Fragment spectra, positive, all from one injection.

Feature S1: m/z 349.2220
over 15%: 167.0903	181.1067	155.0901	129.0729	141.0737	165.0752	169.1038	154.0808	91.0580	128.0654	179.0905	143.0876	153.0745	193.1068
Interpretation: Ranked ion formulas (unconfirmed): C21H33O2S+ (62% of fragment height). Elutes at 2.6 min.

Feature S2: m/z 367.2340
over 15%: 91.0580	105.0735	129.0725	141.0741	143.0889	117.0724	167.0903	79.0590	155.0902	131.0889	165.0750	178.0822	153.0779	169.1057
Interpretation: No annotation. Elutes at 2.7 min.

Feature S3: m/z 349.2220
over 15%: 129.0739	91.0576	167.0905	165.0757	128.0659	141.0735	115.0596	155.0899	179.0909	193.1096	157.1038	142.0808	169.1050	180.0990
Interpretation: Ranked ion formulas (unconfirmed): C21H33O2S+ (46% of fragment height). Elutes at 2.7 min.

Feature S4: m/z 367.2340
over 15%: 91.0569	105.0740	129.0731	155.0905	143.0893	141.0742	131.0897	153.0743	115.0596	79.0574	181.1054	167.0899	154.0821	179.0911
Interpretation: No annotation. Elutes at 2.7 min.

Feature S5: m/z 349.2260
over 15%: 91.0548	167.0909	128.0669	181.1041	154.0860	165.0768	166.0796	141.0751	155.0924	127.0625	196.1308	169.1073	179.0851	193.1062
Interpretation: Fragments with one fitting formula: 91.0548 C7H7+. Commonly read as 91.0548 (benzyl or tropylium), though other structures fit. Elutes at 2.7 min.

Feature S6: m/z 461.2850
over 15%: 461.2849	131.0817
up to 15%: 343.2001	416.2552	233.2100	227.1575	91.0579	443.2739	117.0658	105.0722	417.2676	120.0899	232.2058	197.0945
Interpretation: Mass differences fit H2O to 443.2739. Fragments with one fitting formula: 131.0817 C5H11N2O2+. Elutes at 2.7 min.

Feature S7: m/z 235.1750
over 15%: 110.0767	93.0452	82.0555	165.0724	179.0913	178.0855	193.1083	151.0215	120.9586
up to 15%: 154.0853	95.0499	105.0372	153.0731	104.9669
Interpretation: Unknown. Elutes at 2.8 min.

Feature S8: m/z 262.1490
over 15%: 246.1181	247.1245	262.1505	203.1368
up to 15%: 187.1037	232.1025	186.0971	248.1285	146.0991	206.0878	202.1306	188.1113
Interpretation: Ranked ion formulas (unconfirmed): C12H24NO3S+ (52% of fragment height). Elutes at 2.8 min.

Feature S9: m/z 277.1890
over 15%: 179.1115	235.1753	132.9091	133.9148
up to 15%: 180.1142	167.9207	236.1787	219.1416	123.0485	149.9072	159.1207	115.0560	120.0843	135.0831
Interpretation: Unassigned. Elutes at 2.8 min.

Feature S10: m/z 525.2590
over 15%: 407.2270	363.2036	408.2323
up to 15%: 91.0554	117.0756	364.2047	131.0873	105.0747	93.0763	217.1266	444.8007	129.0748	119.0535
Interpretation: Mass differences fit C6H10O5 to 363.2036. Fragments with one fitting formula: 91.0554 C7H7+. Elutes at 2.8 min.

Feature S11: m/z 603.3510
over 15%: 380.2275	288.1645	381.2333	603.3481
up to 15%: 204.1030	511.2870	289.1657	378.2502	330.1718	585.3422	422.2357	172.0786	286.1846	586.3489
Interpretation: Ranked ion formulas (unconfirmed): C33H51N2O6S+ (94% of fragment height). Elutes at 2.8 min.

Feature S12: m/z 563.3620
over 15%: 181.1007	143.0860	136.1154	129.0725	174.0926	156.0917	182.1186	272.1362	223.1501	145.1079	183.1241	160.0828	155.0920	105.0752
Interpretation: Fragments with one fitting formula: 143.0860 C11H11+. Elutes at 2.9 min.

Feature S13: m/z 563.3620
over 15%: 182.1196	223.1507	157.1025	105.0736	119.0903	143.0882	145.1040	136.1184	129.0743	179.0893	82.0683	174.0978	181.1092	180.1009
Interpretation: Fragments with one fitting formula: 157.1025 C12H13+. Elutes at 2.9 min.

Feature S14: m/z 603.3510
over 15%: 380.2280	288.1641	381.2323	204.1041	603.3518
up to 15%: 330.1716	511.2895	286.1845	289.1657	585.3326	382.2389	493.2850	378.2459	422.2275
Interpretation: Ranked ion formulas (unconfirmed): C33H51N2O6S+ (90% of fragment height). Elutes at 3.1 min.

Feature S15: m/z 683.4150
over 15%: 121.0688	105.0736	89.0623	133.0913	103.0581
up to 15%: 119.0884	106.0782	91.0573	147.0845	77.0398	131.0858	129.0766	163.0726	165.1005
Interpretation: Ion formula probably C36H55N6O7+. The call may need more than this one scan. Much of the strong signal is not assigned to this ion. Elutes at 3.2 min.

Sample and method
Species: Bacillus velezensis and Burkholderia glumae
MS platform: Xevo G2 Q-Tof
Preparation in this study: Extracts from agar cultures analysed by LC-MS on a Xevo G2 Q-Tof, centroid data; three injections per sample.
Sample: treatment: co-culture with B. glumae; setting: interaction zone
Dataset: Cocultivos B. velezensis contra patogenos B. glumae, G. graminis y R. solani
